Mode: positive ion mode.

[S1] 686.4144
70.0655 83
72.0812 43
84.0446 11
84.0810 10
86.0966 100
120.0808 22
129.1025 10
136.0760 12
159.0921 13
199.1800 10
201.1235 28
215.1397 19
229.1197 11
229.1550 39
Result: Small ions: 159.0921 C10H11N2+, 136.0760 C8H10NO+, 86.0966 C5H12N+, 84.0810 C5H10N+, 84.0446 C4H6NO+, 72.0812 C4H10N+, 70.0655 C4H8N+. Retention time: 2.8 min.

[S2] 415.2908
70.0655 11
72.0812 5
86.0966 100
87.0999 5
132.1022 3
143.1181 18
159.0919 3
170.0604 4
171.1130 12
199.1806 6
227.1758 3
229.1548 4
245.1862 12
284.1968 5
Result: [M+H]+ of C20H38N4O5; a weak lead is CC(C)CC(NC(=O)C(CC(C)C)NC(=O)C(NC(=O)C(C)N)C(C)C)C(=O)O or something close to it. Likely class: Polypeptides. Retention time: 2.8 min.
Assigned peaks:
70.0655 C4H8N+
72.0812 C4H10N+
86.0966 C5H12N+
143.1181 C7H15N2O+
171.1130 C8H15N2O2+
199.1806 C11H23N2O+
229.1548 C11H21N2O3+
245.1862 C12H25N2O3+
284.1968 C14H26N3O3+

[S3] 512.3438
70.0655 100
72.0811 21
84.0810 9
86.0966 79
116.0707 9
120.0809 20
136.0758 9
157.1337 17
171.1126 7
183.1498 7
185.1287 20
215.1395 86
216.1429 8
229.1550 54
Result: Ion formula probably C25H46N5O6+. Retention time: 2.8 min.
Assigned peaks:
70.0655 C4H8N+
72.0811 C4H10N+
84.0810 C5H10N+
86.0966 C5H12N+
116.0707 C5H10NO2+
136.0758 C8H10NO+
157.1337 C8H17N2O+
171.1126 C8H15N2O2+
183.1498 C10H19N2O+
185.1287 C9H17N2O2+
215.1395 C10H19N2O3+
229.1550 C11H21N2O3+

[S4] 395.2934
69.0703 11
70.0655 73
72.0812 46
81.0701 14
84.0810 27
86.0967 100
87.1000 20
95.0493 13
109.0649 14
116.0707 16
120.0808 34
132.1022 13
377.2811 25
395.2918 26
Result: Likely formula C22H38N2O4 ([M+H]+, ion C22H39N2O4+). Retention time: 2.8 min.
Assigned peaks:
69.0703 C5H9+
70.0655 C4H8N+
72.0812 C4H10N+
81.0701 C6H9+
84.0810 C5H10N+
86.0967 C5H12N+
95.0493 C6H7O+
109.0649 C7H9O+
116.0707 C5H10NO2+
132.1022 C6H14NO2+
377.2811 C22H37N2O3+ (loss of H2O)
395.2918 C22H39N2O4+ (precursor)

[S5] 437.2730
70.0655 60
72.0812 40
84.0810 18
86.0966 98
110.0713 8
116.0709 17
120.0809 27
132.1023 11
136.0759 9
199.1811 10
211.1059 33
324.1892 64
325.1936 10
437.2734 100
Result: Likely formula C20H38N4O5 ([M+Na]+, ion C20H38N4NaO5+). A better scan would help confirm this. Retention time: 2.8 min.
Assigned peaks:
70.0655 C4H8N+
72.0812 C4H10N+
84.0810 C5H10N+
86.0966 C5H12N+
110.0713 C5H8N3+
116.0709 C5H10NO2+
132.1023 C6H14NO2+
136.0759 C8H10NO+
199.1811 C11H23N2O+
211.1059 C8H16N2NaO3+
324.1892 C14H27N3NaO4+
437.2734 C20H38N4NaO5+ (precursor)

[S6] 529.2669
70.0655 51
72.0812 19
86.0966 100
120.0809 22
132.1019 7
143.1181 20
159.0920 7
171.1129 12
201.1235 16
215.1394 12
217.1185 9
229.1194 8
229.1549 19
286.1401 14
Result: Small ions: 159.0920 C10H11N2+, 86.0966 C5H12N+, 72.0812 C4H10N+, 70.0655 C4H8N+. Retention time: 2.8 min.

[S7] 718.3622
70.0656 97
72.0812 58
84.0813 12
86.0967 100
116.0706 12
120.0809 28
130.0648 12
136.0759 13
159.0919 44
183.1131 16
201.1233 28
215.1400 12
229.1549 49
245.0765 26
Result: Small ions: 159.0919 C10H11N2+, 130.0648 C9H8N+, 116.0706 C5H10NO2+, 86.0967 C5H12N+, 84.0813 C5H10N+, 72.0812 C4H10N+, 70.0656 C4H8N+. Retention time: 2.8 min.

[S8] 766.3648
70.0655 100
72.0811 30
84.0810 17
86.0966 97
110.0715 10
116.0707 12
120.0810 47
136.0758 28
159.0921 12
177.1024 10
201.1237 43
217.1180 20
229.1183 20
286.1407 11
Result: Small ions: 159.0921 C10H11N2+, 116.0707 C5H10NO2+, 86.0966 C5H12N+, 84.0810 C5H10N+, 72.0811 C4H10N+, 70.0655 C4H8N+. Retention time: 2.8 min.

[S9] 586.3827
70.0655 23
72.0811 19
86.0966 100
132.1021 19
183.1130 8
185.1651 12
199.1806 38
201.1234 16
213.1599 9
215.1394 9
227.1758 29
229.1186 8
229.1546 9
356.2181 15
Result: Likely formula C28H51N5O8 ([M+H]+, ion C28H52N5O8+). Retention time: 2.8 min.
Assigned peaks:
70.0655 C4H8N+
72.0811 C4H10N+
86.0966 C5H12N+
132.1021 C6H14NO2+
183.1130 C9H15N2O2+
185.1651 C10H21N2O+
199.1806 C11H23N2O+
201.1234 C9H17N2O3+
213.1599 C11H21N2O2+
215.1394 C10H19N2O3+
227.1758 C12H23N2O2+
229.1186 C10H17N2O4+
229.1546 C11H21N2O3+
356.2181 C17H30N3O5+

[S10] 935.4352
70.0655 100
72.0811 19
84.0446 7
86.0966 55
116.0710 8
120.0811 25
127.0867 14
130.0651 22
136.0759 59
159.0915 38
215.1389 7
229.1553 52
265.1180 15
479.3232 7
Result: Small ions: 159.0915 C10H11N2+, 130.0651 C9H8N+, 116.0710 C5H10NO2+, 86.0966 C5H12N+, 84.0446 C4H6NO+, 72.0811 C4H10N+, 70.0655 C4H8N+. Retention time: 2.8 min.

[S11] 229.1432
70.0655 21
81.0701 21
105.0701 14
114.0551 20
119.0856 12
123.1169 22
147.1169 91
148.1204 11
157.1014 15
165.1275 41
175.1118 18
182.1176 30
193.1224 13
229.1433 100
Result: Precursor loses 2 H2O to 193.1224, 3 H2O to 175.1118, CH2O2 + H2O to 165.1275. Small ions: 123.1169 C9H15+, 81.0701 C6H9+, 70.0655 C4H8N+. Retention time: 2.8 min.

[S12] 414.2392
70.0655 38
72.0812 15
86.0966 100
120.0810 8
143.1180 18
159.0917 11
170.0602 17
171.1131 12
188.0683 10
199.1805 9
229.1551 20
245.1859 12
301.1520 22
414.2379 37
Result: Ion formula probably C23H32N3O4+. Another ion of the same compound would help confirm this. Retention time: 2.8 min.
Assigned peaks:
70.0655 C4H8N+
72.0812 C4H10N+
86.0966 C5H12N+
143.1180 C7H15N2O+
159.0917 C10H11N2+
170.0602 C11H8NO+
171.1131 C8H15N2O2+
199.1805 C11H23N2O+
229.1551 C11H21N2O3+
245.1859 C12H25N2O3+
414.2379 C23H32N3O4+ (precursor)

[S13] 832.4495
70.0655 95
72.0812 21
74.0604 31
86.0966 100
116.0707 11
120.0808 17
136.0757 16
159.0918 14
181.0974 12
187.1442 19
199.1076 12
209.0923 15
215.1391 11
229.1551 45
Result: Small ions: 159.0918 C10H11N2+, 116.0707 C5H10NO2+, 86.0966 C5H12N+, 74.0604 C3H8NO+, 72.0812 C4H10N+, 70.0655 C4H8N+. Retention time: 2.9 min.

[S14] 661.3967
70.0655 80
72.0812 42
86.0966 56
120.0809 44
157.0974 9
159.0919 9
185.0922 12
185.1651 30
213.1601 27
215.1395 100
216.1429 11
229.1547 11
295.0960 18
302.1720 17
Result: Small ions: 159.0919 C10H11N2+, 86.0966 C5H12N+, 72.0812 C4H10N+, 70.0655 C4H8N+. Retention time: 2.9 min.

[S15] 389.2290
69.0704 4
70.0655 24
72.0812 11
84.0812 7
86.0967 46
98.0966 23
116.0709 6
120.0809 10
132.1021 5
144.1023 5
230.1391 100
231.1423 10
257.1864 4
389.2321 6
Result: Small ions: 116.0709 C5H10NO2+, 98.0966 C6H12N+, 86.0967 C5H12N+, 84.0812 C5H10N+, 72.0812 C4H10N+, 70.0655 C4H8N+. Candidate ion formulas, none certain: C18H33N2O7+ (89% of fragment height). Retention time: 2.9 min.

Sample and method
Organism: Mus musculus
MS platform: QExactive
Material: feces
Time: 2 weeks
Strain: DBA/2J
Project: Mouse Paroxetine administration
